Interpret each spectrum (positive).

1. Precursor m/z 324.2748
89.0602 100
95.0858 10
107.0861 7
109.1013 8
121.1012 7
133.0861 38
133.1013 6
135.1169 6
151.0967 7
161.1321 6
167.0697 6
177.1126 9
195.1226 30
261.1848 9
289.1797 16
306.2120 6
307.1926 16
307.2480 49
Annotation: Neutral losses: NH3 to 307.2480. Low-mass fragments fit 151.0967 C6H15O4+, 121.1012 C9H13+, 109.1013 C8H13+, 107.0861 C8H11+, 95.0858 C7H11+, 89.0602 C4H9O2+. Retention time: 9.6 min.

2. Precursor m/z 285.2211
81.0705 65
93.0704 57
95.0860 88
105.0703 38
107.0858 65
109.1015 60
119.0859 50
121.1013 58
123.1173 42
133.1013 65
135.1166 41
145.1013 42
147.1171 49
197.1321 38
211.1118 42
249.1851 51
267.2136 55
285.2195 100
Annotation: Ranked ion formulas (unconfirmed): C20H29O+ (score 0.92, explains 77%). Under C20H29O+: main product ions: 197.1321 C15H17+, 147.1171 C11H15+, 145.1013 C11H13+, 135.1166 C10H15+, 133.1013 C10H13+, 123.1173 C9H15+, 121.1013 C9H13+, 119.0859 C9H11+, 109.1015 C8H13+, 107.0858 C8H11+, 105.0703 C8H9+, 95.0860 C7H11+, 93.0704 C7H9+, 81.0705 C6H9+. Retention time: 9.7 min.

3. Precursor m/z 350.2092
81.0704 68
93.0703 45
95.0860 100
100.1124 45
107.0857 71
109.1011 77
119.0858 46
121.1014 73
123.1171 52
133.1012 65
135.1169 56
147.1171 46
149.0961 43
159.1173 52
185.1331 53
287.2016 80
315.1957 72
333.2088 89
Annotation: Ion formula probably C18H33KNO3+. This ion alone may not settle the call. Retention time: 9.8 min.
Peak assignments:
- 315.1957: C18H30KNO+•
- 185.1331: C14H17+
- 159.1173: C12H15+
- 149.0961: C10H13O+
- 147.1171: C11H15+
- 135.1169: C10H15+
- 133.1012: C10H13+
- 123.1171: C9H15+
- 121.1014: C9H13+
- 119.0858: C9H11+
- 109.1011: C8H13+
- 107.0857: C8H11+
- 100.1124: C6H14N+
- 95.0860: C7H11+
- 93.0703: C7H9+
- 81.0704: C6H9+

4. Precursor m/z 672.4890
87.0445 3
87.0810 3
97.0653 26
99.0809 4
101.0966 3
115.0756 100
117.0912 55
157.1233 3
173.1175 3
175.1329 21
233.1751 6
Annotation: C33H70NO12+; most likely C33H66O12 as [M+NH4]+. No structure assigned. Retention time: 9.7 min.
Ranked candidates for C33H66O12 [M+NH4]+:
- CC(O)COC(C)COC(C)COC(C)COC(C)COC(C)COC(C)COC(C)COC(C)COC(C)COCC1CO1 (in silico): 0.13
- something else: 0.87
Peak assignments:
- 233.1751: C12H25O4+
- 175.1329: C9H19O3+
- 117.0912: C6H13O2+
- 115.0756: C6H11O2+
- 97.0653: C6H9O+

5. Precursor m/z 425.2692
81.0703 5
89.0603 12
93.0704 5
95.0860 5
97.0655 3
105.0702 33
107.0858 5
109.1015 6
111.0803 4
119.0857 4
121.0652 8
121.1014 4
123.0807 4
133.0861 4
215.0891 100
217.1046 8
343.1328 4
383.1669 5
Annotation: Low-mass fragments fit 121.0652 C8H9O+, 109.1015 C8H13+, 105.0702 C8H9+, 95.0860 C7H11+, 93.0704 C7H9+, 89.0603 C4H9O2+. Retention time: 9.7 min.

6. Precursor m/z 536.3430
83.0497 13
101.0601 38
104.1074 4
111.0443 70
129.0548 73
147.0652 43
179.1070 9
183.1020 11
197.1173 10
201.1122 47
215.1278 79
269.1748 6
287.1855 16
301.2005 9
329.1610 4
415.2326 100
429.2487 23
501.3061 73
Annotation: C26H50NO10+; most likely C26H46O10 as [M+NH4]+. No structure assigned. Retention time: 9.5 min.
Peak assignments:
- 501.3061: C26H45O9+ (H2O + NH3 lost)
- 301.2005: C16H29O5+
- 287.1855: C15H27O5+
- 269.1748: C15H25O4+
- 215.1278: C11H19O4+
- 201.1122: C10H17O4+
- 197.1173: C11H17O3+
- 183.1020: C10H15O3+
- 179.1070: C11H15O2+
- 147.0652: C6H11O4+
- 129.0548: C6H9O3+
- 111.0443: C6H7O2+
- 101.0601: C5H9O2+
- 83.0497: C5H7O+

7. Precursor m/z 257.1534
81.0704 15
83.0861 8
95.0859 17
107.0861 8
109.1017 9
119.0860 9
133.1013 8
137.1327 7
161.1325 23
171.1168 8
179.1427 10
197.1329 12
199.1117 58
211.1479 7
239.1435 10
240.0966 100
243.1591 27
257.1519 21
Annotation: Ion formula C17H21O2+; adduct and structure open. Retention time: 9.6 min.

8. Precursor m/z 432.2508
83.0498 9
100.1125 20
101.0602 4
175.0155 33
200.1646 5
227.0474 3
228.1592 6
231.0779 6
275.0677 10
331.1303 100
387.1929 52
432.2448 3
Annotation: Neutral losses: C2H7N to 387.1929. Low-mass fragments fit 100.1125 C6H14N+. Ranked ion formulas (unconfirmed): C21H39NO6P+ (score 0.38, explains 95%). Retention time: 9.5 min.

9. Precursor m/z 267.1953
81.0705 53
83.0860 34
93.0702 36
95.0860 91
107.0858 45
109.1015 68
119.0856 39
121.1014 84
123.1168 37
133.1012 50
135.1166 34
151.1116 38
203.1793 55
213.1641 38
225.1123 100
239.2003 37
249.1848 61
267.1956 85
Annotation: Ion formula C16H27O3+; adduct and structure open. Retention time: 9.4 min.
Peak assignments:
- 267.1956: precursor
- 249.1848: C16H25O2+ (H2O lost)
- 239.2003: C15H27O2+ (CO lost)
- 213.1641: C16H21+ (3 H2O lost)
- 203.1793: C15H23+ (CH2O2 + H2O lost)
- 151.1116: C10H15O+
- 135.1166: C10H15+
- 133.1012: C10H13+
- 123.1168: C9H15+
- 121.1014: C9H13+
- 119.0856: C9H11+
- 109.1015: C8H13+
- 107.0858: C8H11+
- 95.0860: C7H11+
- 93.0702: C7H9+
- 83.0860: C6H11+
- 81.0705: C6H9+

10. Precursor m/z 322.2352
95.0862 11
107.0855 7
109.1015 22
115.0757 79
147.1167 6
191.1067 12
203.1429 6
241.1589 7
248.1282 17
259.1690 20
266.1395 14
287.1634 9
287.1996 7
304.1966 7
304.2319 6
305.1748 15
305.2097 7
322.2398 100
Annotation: Low-mass fragments fit 115.0757 C6H11O2+, 109.1015 C8H13+, 107.0855 C8H11+. Retention time: 9.6 min.

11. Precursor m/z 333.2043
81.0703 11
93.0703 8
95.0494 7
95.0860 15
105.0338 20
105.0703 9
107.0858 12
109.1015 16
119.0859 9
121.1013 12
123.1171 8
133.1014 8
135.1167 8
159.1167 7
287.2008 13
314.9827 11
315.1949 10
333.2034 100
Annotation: Neutral losses: H2O to 315.1949. Low-mass fragments fit 159.1167 C12H15+, 135.1167 C10H15+, 133.1014 C10H13+, 123.1171 C9H15+, 121.1013 C9H13+, 119.0859 C9H11+, 109.1015 C8H13+, 107.0858 C8H11+, 105.0703 C8H9+, 95.0860 C7H11+, 95.0494 C6H7O+, 93.0703 C7H9+, 81.0703 C6H9+. Retention time: 9.8 min.

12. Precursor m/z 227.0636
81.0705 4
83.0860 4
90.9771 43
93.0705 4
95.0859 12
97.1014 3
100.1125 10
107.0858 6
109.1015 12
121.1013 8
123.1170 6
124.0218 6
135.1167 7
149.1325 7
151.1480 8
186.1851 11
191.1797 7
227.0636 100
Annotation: Not annotated. Retention time: 9.7 min.

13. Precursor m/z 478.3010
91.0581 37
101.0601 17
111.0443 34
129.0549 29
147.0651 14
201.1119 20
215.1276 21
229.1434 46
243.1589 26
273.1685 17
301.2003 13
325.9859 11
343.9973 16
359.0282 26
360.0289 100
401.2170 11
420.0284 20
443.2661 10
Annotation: Ion formula C23H44NO9+; adduct and structure open. This scan alone may not settle the call. Retention time: 9.8 min.

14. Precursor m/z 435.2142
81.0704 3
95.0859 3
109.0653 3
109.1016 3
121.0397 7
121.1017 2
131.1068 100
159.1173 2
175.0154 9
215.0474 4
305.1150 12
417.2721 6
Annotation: Low-mass fragments fit 131.1068 C7H15O2+. Ranked ion formulas (unconfirmed): C25H32NaO5+ (score 0.11, explains 82%). Retention time: 9.5 min.

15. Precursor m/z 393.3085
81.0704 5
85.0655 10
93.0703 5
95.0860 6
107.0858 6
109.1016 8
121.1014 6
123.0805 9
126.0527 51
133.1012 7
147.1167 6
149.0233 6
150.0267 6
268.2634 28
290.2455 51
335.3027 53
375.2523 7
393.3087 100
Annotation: Tentatively Myristamidopropyl betaine, CCCCCCCCCCCCCC(=O)NCCC[N+](C)(C)CC(=O)[O-] or a related isomer (C21H42N2O3, [M+Na]+). Likely class: Carboxylic acids and derivatives. Retention time: 9.6 min.
Ranked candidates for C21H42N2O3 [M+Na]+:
- Myristamidopropyl betaine, CCCCCCCCCCCCCC(=O)NCCC[N+](C)(C)CC(=O)[O-]: 0.67
- something else: 0.33
Peak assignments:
- 393.3087: precursor
- 335.3027: C19H40N2NaO+ (C2H2O2 lost)
- 290.2455: C17H33NNaO+
- 268.2634: C17H34NO+
- 147.1167: C11H15+
- 133.1012: C10H13+
- 126.0527: C4H9NNaO2+
- 123.0805: C8H11O+
- 121.1014: C9H13+
- 109.1016: C8H13+
- 107.0858: C8H11+
- 95.0860: C7H11+
- 93.0703: C7H9+
- 85.0655: C5H9O+
- 81.0704: C6H9+

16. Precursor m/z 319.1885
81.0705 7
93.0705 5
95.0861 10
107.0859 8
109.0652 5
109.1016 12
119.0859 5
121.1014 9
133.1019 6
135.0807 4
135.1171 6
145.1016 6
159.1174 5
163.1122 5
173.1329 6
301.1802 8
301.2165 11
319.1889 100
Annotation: Ion formula probably C17H28NaO4+. This ion alone may not settle the call. Retention time: 9.5 min.
Peak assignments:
- 319.1889: precursor
- 173.1329: C13H17+
- 163.1122: C11H15O+
- 159.1174: C12H15+
- 145.1016: C11H13+
- 135.1171: C10H15+
- 135.0807: C9H11O+
- 133.1019: C10H13+
- 121.1014: C9H13+
- 119.0859: C9H11+
- 109.1016: C8H13+
- 109.0652: C7H9O+
- 107.0859: C8H11+
- 95.0861: C7H11+
- 93.0705: C7H9+
- 81.0705: C6H9+

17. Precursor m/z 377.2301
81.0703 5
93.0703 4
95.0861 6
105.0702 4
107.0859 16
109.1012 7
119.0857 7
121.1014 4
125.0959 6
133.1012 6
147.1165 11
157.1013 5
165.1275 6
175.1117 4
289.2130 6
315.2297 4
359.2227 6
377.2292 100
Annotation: Low-mass fragments fit 165.1275 C11H17O+, 157.1013 C12H13+, 147.1165 C11H15+, 133.1012 C10H13+, 125.0959 C8H13O+, 121.1014 C9H13+, 119.0857 C9H11+, 109.1012 C8H13+, 107.0859 C8H11+, 105.0702 C8H9+, 95.0861 C7H11+, 93.0703 C7H9+, 81.0703 C6H9+. Retention time: 9.8 min.

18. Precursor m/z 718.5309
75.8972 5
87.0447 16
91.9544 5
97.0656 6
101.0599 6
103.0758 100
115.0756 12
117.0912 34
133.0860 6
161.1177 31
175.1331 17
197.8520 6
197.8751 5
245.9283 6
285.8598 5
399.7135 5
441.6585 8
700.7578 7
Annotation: C35H76NO13+; most likely C35H72O13 as [M+NH4]+. No structure assigned. Retention time: 9.6 min.
Ranked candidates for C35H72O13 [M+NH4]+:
- CC(O)COC(C)COC(C)COC(C)COC(C)COC(C)COC(C)COC(C)COC(C)COC(C)COC(C)COCCO (in silico): 0.13
- CC(CO)OCC(C)OCC(C)OCC(C)OCC(C)OCC(C)OCC(C)OCC(C)OCC(C)OCC(C)OCC(C)OCCO (in silico): 0.05
- something else: 0.82
Peak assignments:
- 175.1331: C9H19O3+
- 161.1177: C8H17O3+
- 133.0860: C6H13O3+
- 117.0912: C6H13O2+
- 115.0756: C6H11O2+
- 103.0758: C5H11O2+
- 101.0599: C5H9O2+
- 97.0656: C6H9O+
- 87.0447: C4H7O2+

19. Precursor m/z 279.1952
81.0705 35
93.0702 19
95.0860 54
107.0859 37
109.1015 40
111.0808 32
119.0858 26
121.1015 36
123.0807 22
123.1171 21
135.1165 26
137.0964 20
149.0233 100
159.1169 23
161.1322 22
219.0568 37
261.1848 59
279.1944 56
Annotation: Ion formula C17H27O3+; adduct and structure open. Retention time: 9.4 min.
Peak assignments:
- 279.1944: precursor
- 261.1848: C17H25O2+ (H2O lost)
- 161.1322: C12H17+
- 159.1169: C12H15+
- 137.0964: C9H13O+
- 135.1165: C10H15+
- 123.1171: C9H15+
- 123.0807: C8H11O+
- 121.1015: C9H13+
- 119.0858: C9H11+
- 111.0808: C7H11O+
- 109.1015: C8H13+
- 107.0859: C8H11+
- 95.0860: C7H11+
- 93.0702: C7H9+
- 81.0705: C6H9+

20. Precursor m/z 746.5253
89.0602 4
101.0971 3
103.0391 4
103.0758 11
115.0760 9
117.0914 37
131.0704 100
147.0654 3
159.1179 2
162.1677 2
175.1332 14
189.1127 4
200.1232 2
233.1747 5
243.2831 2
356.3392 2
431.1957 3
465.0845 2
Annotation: C36H76NO14+; most likely C36H72O14 as [M+NH4]+. No structure assigned. Retention time: 9.9 min.
Ranked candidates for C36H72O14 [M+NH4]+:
- CC(O)COC(C)COC(C)COC(C)COC(C)COC(C)COC(C)COC(C)COC(C)COC(C)COC(C)COC(C)C(=O)O (in silico): 0.10
- CC(O)COC(C)COC(C)COC(C)COC(C)COC(C)COC(C)COC(C)COC(C)COC(C)COC(C)COCCC(=O)O: 0.05
- something else: 0.85
Peak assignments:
- 233.1747: C12H25O4+
- 175.1332: C9H19O3+
- 131.0704: C6H11O3+
- 117.0914: C6H13O2+
- 115.0760: C6H11O2+
- 103.0758: C5H11O2+
- 103.0391: C4H7O3+

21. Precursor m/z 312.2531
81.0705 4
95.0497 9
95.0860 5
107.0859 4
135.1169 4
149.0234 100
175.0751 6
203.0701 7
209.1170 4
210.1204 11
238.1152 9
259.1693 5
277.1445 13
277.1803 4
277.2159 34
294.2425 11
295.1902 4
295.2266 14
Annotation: Ion formula C18H34NO3+; adduct and structure open. Retention time: 9.3 min.

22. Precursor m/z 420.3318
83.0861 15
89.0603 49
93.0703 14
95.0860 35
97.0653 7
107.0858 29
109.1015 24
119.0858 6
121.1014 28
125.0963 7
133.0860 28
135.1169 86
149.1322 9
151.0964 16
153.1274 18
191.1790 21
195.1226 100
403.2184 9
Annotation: C22H46NO6+; most likely C22H42O6 as [M+NH4]+. No structure assigned. Retention time: 9.7 min.
Peak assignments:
- 195.1226: C8H19O5+
- 191.1790: C14H23+
- 153.1274: C10H17O+
- 151.0964: C6H15O4+
- 149.1322: C11H17+
- 135.1169: C10H15+
- 125.0963: C8H13O+
- 121.1014: C9H13+
- 119.0858: C9H11+
- 109.1015: C8H13+
- 107.0858: C8H11+
- 97.0653: C6H9O+
- 95.0860: C7H11+
- 93.0703: C7H9+
- 83.0861: C6H11+

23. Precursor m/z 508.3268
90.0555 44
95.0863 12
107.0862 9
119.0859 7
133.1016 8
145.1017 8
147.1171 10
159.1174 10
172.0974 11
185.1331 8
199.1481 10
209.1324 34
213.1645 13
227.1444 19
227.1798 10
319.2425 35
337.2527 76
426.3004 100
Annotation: C28H46NO7+; most likely C28H45NO7 as [M+H]+. No structure assigned. Likely class: Steroids and steroid derivatives. Retention time: 9.5 min.
Peak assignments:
- 426.3004: C27H40NO3+ (CH6O4 lost)
- 227.1798: C17H23+
- 213.1645: C16H21+
- 209.1324: C16H17+
- 199.1481: C15H19+
- 185.1331: C14H17+
- 172.0974: C8H14NO3+
- 159.1174: C12H15+
- 147.1171: C11H15+
- 145.1017: C11H13+
- 133.1016: C10H13+
- 119.0859: C9H11+
- 107.0862: C8H11+
- 95.0863: C7H11+
- 90.0555: C3H8NO2+

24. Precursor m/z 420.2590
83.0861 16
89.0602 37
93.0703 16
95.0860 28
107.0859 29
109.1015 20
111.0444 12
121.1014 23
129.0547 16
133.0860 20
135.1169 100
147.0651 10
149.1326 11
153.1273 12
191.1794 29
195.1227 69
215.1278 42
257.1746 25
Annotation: Ion formula probably C20H38NO8+. Retention time: 9.7 min.
Peak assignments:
- 257.1746: C14H25O4+
- 215.1278: C11H19O4+
- 195.1227: C8H19O5+
- 191.1794: C14H23+
- 153.1273: C10H17O+
- 149.1326: C11H17+
- 147.0651: C6H11O4+
- 135.1169: C10H15+
- 133.0860: C6H13O3+
- 129.0547: C6H9O3+
- 121.1014: C9H13+
- 111.0444: C6H7O2+
- 109.1015: C8H13+
- 107.0859: C8H11+
- 95.0860: C7H11+
- 93.0703: C7H9+
- 89.0602: C4H9O2+
- 83.0861: C6H11+

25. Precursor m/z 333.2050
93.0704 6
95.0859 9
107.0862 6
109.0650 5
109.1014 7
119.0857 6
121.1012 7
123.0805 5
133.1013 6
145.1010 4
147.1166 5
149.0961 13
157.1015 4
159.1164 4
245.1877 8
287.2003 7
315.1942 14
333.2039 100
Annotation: Neutral losses: H2O to 315.1942, CH2O2 to 287.2003. Low-mass fragments fit 157.1015 C12H13+, 149.0961 C10H13O+, 147.1166 C11H15+, 145.1010 C11H13+, 133.1013 C10H13+, 123.0805 C8H11O+, 121.1012 C9H13+, 119.0857 C9H11+, 109.1014 C8H13+, 109.0650 C7H9O+, 95.0859 C7H11+, 93.0704 C7H9+. Retention time: 9.5 min.

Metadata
Source given for the study: environmental samples
Instrument: Q Exactive
Depth (m): 10
Setting: reef
Extract: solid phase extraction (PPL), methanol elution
Method: C18 reverse phase, Q Exactive
Material: seawater dissolved organic matter
Study: DOM samples from Aruba 2019
Tags: dissolved organic matter
Repository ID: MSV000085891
